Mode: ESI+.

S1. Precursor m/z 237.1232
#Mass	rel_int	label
55.9350	45
120.0808	999	C8H10N+
213.9225	163
237.1230	129	C12H17N2O3+ (precursor)
Likely formula C12H16N2O3 ([M+H]+, ion C12H17N2O3+). This scan alone may not settle the call. RT 0.7 min.

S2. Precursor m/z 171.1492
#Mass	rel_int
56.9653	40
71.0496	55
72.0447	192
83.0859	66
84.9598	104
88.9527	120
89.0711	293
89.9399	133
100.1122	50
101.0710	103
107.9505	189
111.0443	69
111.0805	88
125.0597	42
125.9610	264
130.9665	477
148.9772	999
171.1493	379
Ion formula probably C9H19N2O+. Some main peaks are unassigned, so the spectrum may be mixed. RT 0.7 min.

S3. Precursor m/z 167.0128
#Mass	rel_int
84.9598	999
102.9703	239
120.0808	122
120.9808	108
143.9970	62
Likely calcium adduct ion: CaC5H7N2O2+. RT 0.6 min.

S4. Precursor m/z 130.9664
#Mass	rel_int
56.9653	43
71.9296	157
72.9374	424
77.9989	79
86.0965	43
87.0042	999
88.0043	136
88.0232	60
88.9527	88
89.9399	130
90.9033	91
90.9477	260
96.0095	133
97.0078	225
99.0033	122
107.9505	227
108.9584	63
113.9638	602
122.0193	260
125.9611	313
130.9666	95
Likely iron adduct ion: FeC2H5NO2+. RT 0.7 min.

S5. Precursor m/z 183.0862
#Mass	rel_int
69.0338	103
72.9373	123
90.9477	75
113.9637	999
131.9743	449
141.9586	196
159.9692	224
Ion formula C6H15O6+; adduct and structure open. Some main peaks are unassigned, so the spectrum may be mixed. RT 0.0 min.

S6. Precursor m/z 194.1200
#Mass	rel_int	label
58.0656	151	C3H8N+
82.9333	24
89.0598	151
107.0491	26	C7H7O+
133.0859	23
135.0441	429	C8H7O2+
136.0475	19
141.9705	55
142.9784	54
169.0449	17
170.9731	106
176.1070	31	C11H14NO+
194.1176	999	C11H16NO2+ (precursor)
Likely formula C11H15NO2 ([M+H]+, ion C11H16NO2+). RT 0.6 min.
Possible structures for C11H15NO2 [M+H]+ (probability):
Butyl 4-aminobenzoate, CCCCOC(=O)c1ccc(N)cc1 0.20
pentyl pyridine-4-carboxylate, CCCCCOC(=O)c1ccncc1 0.04
other 0.76

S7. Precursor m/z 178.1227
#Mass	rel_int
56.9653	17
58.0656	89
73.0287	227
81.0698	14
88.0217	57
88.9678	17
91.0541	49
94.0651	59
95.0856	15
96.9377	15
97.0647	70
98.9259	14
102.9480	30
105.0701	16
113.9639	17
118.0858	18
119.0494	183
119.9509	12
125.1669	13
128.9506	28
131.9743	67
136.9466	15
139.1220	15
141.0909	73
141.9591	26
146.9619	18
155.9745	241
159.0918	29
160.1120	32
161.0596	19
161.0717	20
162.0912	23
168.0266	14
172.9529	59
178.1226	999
Ion formula probably C11H16NO+. RT 0.7 min.

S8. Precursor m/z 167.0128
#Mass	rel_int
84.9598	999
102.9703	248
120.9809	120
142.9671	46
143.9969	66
Reads as inorganic or metal-containing ion. RT 0.1 min.

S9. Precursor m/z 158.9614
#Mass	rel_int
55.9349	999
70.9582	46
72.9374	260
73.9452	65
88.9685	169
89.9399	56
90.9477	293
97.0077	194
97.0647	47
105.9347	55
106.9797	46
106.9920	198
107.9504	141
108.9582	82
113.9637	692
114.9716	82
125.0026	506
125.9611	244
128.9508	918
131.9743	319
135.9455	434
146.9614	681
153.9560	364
Reads as inorganic or metal-containing ion. RT 0.7 min.

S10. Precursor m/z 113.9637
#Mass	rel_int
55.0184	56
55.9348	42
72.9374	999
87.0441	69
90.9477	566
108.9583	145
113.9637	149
Likely iron adduct ion: FeC2H4NO+. RT 0.6 min.

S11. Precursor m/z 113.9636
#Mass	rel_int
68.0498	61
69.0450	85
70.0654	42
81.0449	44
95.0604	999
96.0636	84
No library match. No formula scored well. RT 0.3 min.

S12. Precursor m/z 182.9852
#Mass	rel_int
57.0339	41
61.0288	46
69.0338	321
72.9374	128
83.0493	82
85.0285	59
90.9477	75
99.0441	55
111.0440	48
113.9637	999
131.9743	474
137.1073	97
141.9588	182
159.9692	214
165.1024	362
Reads as inorganic or metal-containing ion. RT 0.5 min.

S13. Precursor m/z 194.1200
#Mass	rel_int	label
58.0656	178	C3H8N+
89.0597	68
107.0490	25	C7H7O+
113.9637	22
135.0441	539	C8H7O2+
170.9719	30
194.1176	999	C11H16NO2+ (precursor)
Likely formula C11H15NO2 ([M+H]+, ion C11H16NO2+). RT 0.2 min.
Possible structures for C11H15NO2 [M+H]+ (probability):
Butyl 4-aminobenzoate, CCCCOC(=O)c1ccc(N)cc1 0.20
pentyl pyridine-4-carboxylate, CCCCCOC(=O)c1ccncc1 0.04
other 0.76

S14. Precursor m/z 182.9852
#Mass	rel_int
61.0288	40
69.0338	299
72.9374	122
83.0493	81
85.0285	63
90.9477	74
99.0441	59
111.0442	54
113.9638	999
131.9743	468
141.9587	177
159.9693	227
Reads as inorganic or metal-containing ion. RT 0.7 min.

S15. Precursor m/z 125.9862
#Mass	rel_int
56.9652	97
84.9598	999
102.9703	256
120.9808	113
Likely calcium adduct ion: CaC3H4NO2+. RT 0.6 min.

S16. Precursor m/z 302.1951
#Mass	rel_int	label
56.9651	25
58.0656	22	C3H8N+
62.0605	33	C2H8NO+
70.0654	200	C4H8N+
72.0811	143	C4H10N+
81.0700	33	C6H9+
84.0808	33	C5H10N+
84.9596	37
86.0964	119	C5H12N+
102.0914	489	C5H12NO+
116.0707	87	C5H10NO2+
123.1166	186	C9H15+
129.1025	61
133.0608	75
143.1178	73
145.0499	113	C6H9O4+
157.0977	30
162.0760	137	C6H12NO4+
185.0918	29
202.1074	523	C9H16NO4+
203.1022	140
256.8862	22
274.9054	35
302.1956	999	C15H28NO5+ (precursor)
[M+H]+ of C15H27NO5; best candidate, uncertain: CC1(C)CC(O)CC(C)(C)N1CCOC(=O)CCC(=O)O. RT 0.4 min.
Possible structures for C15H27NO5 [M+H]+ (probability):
CC1(C)CC(O)CC(C)(C)N1CCOC(=O)CCC(=O)O 0.53
CC1(C)CC(O)CC(C)(C)N1CCOC(=O)CCOC=O 0.04
other 0.43

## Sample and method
Source given for the study: environmental samples
MS platform: Q Exactive
Preparation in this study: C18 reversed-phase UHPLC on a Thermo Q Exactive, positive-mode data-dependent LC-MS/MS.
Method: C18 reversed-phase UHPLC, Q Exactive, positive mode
Project: EMP 500 Metabolomics
Accession: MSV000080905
